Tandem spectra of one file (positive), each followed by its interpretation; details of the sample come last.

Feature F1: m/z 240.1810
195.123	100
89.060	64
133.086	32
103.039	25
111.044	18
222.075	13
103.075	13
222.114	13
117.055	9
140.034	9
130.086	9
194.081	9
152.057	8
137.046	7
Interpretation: Neutral losses: C2H7N to 195.123. Ion C10H26NO5+, likely [M+NH4]+ of C10H22O5; structure open. Likely class: Organooxygen compounds. Confidence 0.89. Observed at 1.1 min.
Structure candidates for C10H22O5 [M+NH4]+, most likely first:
0.43 3,6,9,12-Tetraoxatetradecan-1-ol, CCOCCOCCOCCOCCO
0.57 something else

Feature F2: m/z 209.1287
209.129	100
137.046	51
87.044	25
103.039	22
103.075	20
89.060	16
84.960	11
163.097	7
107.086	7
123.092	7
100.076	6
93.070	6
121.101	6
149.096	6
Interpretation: Tentative composition C11H17N2O2+. A better scan would help confirm this. Confidence 0.82. Observed at 1.1 min.

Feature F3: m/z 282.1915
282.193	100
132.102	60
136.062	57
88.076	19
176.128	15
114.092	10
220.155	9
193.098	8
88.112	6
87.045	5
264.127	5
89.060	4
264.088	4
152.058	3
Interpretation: Ion C12H28NO6+, likely [M+H]+ of C12H27NO6; structure open. Confidence 0.71. Observed at 1.1 min.

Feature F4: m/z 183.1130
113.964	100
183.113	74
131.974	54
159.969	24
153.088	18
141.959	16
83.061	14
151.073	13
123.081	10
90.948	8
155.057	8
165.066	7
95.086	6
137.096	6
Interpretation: Tentative composition C9H15N2O2+. This ion alone may not settle the call. Much of the strong signal is not assigned to this ion. Observed at 1.1 min.

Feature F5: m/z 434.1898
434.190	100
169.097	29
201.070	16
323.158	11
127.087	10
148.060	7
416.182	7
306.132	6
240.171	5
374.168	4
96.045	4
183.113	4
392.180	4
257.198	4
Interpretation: Neutral losses: C2H2O to 392.180, C2H4O2 to 374.168. Ion C17H32N5O4S2+, likely [M+H]+ of C17H31N5O4S2; structure open. Likely class: Carboxylic acids and derivatives. Confidence 0.84. Observed at 1.2 min.

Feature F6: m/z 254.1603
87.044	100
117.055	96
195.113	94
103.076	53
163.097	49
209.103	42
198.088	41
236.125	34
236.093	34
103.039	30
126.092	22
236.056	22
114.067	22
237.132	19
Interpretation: Neutral losses: C2H7N to 209.103, C3H9NO2 to 163.097. Tentative composition C10H24NO6+. A better scan would help confirm this. Confidence 0.77. Observed at 1.2 min.

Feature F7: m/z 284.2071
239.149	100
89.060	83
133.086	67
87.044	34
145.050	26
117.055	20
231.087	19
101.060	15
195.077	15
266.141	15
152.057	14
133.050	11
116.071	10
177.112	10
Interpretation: Neutral losses: C2H7N to 239.149. Ion C12H30NO6+, likely [M+NH4]+ of C12H26O6; structure open. A better scan would help confirm this. Confidence 0.86. Observed at 1.2 min.
Structure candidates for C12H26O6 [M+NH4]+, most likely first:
0.49 3,6,9,12,15-Pentaoxaheptadecan-1-ol, CCOCCOCCOCCOCCOCCO
0.51 something else

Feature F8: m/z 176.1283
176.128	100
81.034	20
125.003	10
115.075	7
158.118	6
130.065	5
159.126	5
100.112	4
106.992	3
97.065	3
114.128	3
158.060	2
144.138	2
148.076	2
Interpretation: Neutral losses: H2O to 158.118. Ion C8H18NO3+, likely [M+H]+ of C8H17NO3; structure open. Confidence 0.81. Observed at 1.2 min.

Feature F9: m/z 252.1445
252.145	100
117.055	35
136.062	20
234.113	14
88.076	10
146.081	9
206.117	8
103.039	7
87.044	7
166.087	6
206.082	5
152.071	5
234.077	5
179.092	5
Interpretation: Tentative composition C10H22NO6+. This ion alone may not settle the call. Confidence 0.82. Observed at 1.3 min.

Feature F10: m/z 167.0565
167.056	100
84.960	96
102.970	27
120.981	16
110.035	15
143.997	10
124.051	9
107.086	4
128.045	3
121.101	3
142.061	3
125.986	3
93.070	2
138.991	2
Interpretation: Tentative composition C6H7N4O2+. Much of the strong signal is not assigned to this ion. Observed at 1.3 min.

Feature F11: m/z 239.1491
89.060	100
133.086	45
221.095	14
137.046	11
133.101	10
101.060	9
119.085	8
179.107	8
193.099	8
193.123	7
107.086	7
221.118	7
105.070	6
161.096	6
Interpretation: By mass alone: 89.060 C4H9O2+. Commonly read as 89.060 (polyethylene glycol unit), though other structures fit. Candidate ion formulas, none certain: C10H23O6+, score 0.50. Top candidate: [M+H]+ of C10H22O6. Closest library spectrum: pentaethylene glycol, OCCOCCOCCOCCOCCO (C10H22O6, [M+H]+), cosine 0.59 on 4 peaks; too weak to name it. Observed at 1.3 min.

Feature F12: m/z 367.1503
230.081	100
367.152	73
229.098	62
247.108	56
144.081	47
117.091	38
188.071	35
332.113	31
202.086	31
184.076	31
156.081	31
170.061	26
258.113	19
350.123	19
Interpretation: Neutral losses: NH3 to 350.123, H2O + NH3 to 332.113. By mass alone: 156.081 C11H10N+, 144.081 C10H10N+, 117.091 C6H13O2+. Candidate ion formulas, none certain: C17H23N2O7+, score 0.91. Top candidate: [M+H]+ of C17H22N2O7. Observed at 1.5 min.

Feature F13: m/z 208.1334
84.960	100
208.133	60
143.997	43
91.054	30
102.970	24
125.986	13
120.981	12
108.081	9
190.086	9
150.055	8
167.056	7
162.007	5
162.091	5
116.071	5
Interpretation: The ion is C12H18NO2+. Much of the strong signal is not assigned to this ion. Observed at 1.5 min.

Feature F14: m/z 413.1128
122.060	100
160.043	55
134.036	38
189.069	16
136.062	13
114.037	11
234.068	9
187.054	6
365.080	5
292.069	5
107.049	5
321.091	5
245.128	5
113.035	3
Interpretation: By mass alone: 122.060 C7H8NO+. Candidate ion formulas, none certain: C16H21N4O7S+, score 0.69. Top candidate: [M+H]+ of C16H20N4O7S. Observed at 1.7 min.

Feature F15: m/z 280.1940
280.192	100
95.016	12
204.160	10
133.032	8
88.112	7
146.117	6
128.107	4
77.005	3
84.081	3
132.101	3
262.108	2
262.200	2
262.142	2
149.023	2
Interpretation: By mass alone: 146.117 C7H16NO2+, 88.112 C5H14N+. Candidate ion formulas, none certain: C13H30NO3S+, score 0.27. Observed at 1.8 min.

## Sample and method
Source given for the study: environmental samples
Acquired on: Q Exactive
Run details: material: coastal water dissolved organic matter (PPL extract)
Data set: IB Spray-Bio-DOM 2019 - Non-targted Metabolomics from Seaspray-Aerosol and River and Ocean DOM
